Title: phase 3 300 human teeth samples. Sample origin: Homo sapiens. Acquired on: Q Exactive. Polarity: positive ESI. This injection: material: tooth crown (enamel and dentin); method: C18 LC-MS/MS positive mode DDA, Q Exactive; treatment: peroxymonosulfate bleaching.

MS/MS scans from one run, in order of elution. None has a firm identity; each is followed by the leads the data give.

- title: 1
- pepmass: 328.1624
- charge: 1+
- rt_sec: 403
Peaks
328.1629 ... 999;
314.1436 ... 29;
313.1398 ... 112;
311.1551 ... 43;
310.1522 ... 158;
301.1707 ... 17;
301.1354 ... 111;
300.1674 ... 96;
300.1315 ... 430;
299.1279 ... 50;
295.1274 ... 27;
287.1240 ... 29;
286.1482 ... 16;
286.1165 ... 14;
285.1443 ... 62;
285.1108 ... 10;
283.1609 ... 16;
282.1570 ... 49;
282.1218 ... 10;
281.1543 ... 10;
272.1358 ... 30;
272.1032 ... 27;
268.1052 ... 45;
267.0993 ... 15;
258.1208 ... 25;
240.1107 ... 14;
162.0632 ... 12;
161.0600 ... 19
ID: Ion formula probably C20H23O4+. The selected precursor is its M+1 isotope peak.

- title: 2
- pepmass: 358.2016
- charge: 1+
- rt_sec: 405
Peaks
329.1655 ... 25;
328.1628 ... 435;
327.1595 ... 999 C20H23O4+ (CH5N lost);
312.1358 ... 18;
310.1518 ... 18;
309.1482 ... 55 C20H21O3+ (CH7NO lost);
300.1655 ... 11;
300.1314 ... 47;
299.1641 ... 27;
299.1283 ... 139 C18H19O4+ (C3H9N lost);
284.1406 ... 13;
282.1595 ... 17;
281.1537 ... 26;
267.1017 ... 13;
177.0911 ... 12;
163.0755 ... 89 C10H11O2+;
105.0336 ... 20
ID: Ion formula probably C21H28NO4+.

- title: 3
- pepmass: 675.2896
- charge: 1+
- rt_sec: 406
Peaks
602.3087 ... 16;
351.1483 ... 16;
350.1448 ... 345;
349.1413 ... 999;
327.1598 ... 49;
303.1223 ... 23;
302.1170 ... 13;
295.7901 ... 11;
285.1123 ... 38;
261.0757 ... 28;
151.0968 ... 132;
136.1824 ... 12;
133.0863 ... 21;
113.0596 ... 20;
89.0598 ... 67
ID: Small ions: 89.0598 C4H9O2+. Formula candidates: C35H44N2NaO10+ (91% of fragment height).

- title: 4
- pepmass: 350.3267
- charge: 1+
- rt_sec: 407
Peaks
152.1003 ... 64;
151.0968 ... 701 C6H15O4+;
134.0900 ... 13;
133.0863 ... 145;
123.1174 ... 11;
109.1016 ... 17;
107.0706 ... 41 C4H11O3+;
95.0856 ... 25;
90.0633 ... 64;
89.0598 ... 999;
85.1014 ... 13;
81.0700 ... 17;
71.0858 ... 24;
67.0545 ... 12;
57.0704 ... 20
ID: Tentatively 2-[2-(2-tridecoxyethoxy)ethoxy]ethanol, CCCCCCCCCCCCCOCCOCCOCCO or a related isomer (C19H40O4, [M+NH4]+). Likely class: Organooxygen compounds.
Possible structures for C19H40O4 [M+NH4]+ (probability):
- 2-[2-(2-tridecoxyethoxy)ethoxy]ethanol, CCCCCCCCCCCCCOCCOCCOCCO: 0.50
- 2-[2-(2-tridecan-2-yloxyethoxy)ethoxy]ethanol, CCCCCCCCCCCC(C)OCCOCCOCCO: 0.09
- none of these: 0.41

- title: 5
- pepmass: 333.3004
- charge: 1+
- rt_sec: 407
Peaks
328.2668 ... 32;
300.8291 ... 34;
151.0969 ... 296 C6H15O4+;
150.0634 ... 149;
149.0599 ... 148;
133.0862 ... 106;
123.0805 ... 48;
115.0755 ... 41 C6H11O2+;
111.0805 ... 35;
107.9671 ... 86;
107.0707 ... 43 C4H11O3+;
97.0648 ... 90 C6H9O+;
92.8687 ... 28;
89.0599 ... 999;
71.0861 ... 30;
60.9426 ... 29;
57.0342 ... 35;
55.9909 ... 33;
52.8982 ... 27
ID: Tentatively 2-[2-(2-tridecoxyethoxy)ethoxy]ethanol, CCCCCCCCCCCCCOCCOCCOCCO or a related isomer (C19H40O4, [M+H]+). Likely class: Organooxygen compounds.
Possible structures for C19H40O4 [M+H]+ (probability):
- 2-[2-(2-tridecoxyethoxy)ethoxy]ethanol, CCCCCCCCCCCCCOCCOCCOCCO: 0.66
- 2-[2-[2-(11-methyldodecoxy)ethoxy]ethoxy]ethanol, CC(C)CCCCCCCCCCOCCOCCOCCO: 0.03
- none of these: 0.31

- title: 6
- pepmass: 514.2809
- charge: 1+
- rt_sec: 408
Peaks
291.1489 ... 49;
290.1467 ... 261;
289.1436 ... 169 C17H21O4+;
262.1519 ... 52;
262.1145 ... 19;
261.1486 ... 56 C16H21O3+;
261.1113 ... 24;
249.1393 ... 98;
249.1025 ... 22;
248.1365 ... 512;
248.0995 ... 79;
247.1332 ... 465 C15H19O3+;
247.0972 ... 77 C14H15O4+;
233.1188 ... 20;
221.1444 ... 130;
221.1086 ... 16;
220.1416 ... 938;
220.1055 ... 105;
219.1381 ... 999 C14H19O2+;
219.1056 ... 120 C16H13N+•;
194.0898 ... 48;
193.0862 ... 66 C11H13O3+;
192.1107 ... 97;
191.1072 ... 120 C12H15O2+;
179.0969 ... 48;
178.0947 ... 504;
177.0913 ... 754 C11H13O2+;
71.0494 ... 20
ID: Likely C=C(C)C(=O)OCCOCCOc1ccc(C(C)(C)c2ccc(OCCOC(=O)C(=C)C)cc2)cc1 or a close isomer (C29H36O7, [M+NH4]+). This scan alone may not settle the call.
Possible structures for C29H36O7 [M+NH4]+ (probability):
- C=C(C)C(=O)OCCOCCOc1ccc(C(C)(C)c2ccc(OCCOC(=O)C(=C)C)cc2)cc1: 0.36
- none of these: 0.64

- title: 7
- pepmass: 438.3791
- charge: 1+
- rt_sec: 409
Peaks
383.2658 ... 15;
346.6591 ... 17;
252.7536 ... 16;
239.1488 ... 187 C10H23O6+;
209.0793 ... 20;
195.1240 ... 40 C8H19O5+;
177.1122 ... 67;
151.0966 ... 66 C6H15O4+;
133.0863 ... 739;
107.0704 ... 16;
101.0600 ... 19;
89.0598 ... 999;
83.0569 ... 13;
71.0859 ... 27;
57.0704 ... 36;
56.0255 ... 14
ID: Ion C23H52NO6+, likely [M+NH4]+ of C23H48O6; structure open. Likely class: Organooxygen compounds.
Possible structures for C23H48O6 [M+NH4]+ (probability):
- 2-[2-[2-[2-(2-tridecoxyethoxy)ethoxy]ethoxy]ethoxy]ethanol, CCCCCCCCCCCCCOCCOCCOCCOCCOCCO: 0.13
- CCCCCCCCCCCC(C)OCCOCCOCCOCCOCCO (in silico): 0.08
- CCCCCCCC(CCCCC)OCCOCCOCCOCCOCCO: 0.03
- none of these: 0.76

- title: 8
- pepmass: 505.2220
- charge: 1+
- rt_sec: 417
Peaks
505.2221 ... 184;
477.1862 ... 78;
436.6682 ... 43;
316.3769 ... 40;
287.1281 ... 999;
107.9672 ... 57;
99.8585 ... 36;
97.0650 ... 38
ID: Formula candidates: C30H33O7+ (52% of fragment height).
